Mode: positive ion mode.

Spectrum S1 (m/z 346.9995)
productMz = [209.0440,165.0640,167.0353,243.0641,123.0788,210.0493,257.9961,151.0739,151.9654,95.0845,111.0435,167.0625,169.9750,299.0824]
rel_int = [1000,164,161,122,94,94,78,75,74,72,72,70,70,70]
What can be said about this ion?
Small ions: 111.0435 C6H7O2+, 95.0845 C7H11+. tR 190 s.

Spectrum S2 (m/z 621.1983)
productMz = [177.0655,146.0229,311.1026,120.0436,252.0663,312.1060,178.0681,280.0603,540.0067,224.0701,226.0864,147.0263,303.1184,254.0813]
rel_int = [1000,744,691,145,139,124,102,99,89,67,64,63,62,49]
annotation = ["C9H9N2O2+","","C17H15N2O4+","C7H6NO+","","","","C16H10NO4+","","C14H10NO2+","C14H12NO2+","","","C15H12NO3+"]
Which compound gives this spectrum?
Tentative composition C34H29N4O8+. Estimated probability 0.75. tR 182 s.

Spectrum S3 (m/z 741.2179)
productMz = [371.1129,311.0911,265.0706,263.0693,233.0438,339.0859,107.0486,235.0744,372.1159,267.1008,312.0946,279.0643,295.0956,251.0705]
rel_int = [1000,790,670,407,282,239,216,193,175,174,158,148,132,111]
annotation = ["","C18H15O5+","C13H13O6+","C17H11O3+","C12H9O5+","C19H15O6+","C7H7O+","C16H11O2+","","C17H15O3+","","C17H11O4+","C18H15O4+",""]
What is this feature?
The ion is C40H37O14+. Estimated probability 0.96. tR 230 s.

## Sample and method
Instrument: impact HD
Preparation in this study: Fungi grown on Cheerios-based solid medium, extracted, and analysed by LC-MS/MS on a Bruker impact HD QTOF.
Run type: medium control
Material: fungal culture extract
Medium: Cheerios-based medium
Data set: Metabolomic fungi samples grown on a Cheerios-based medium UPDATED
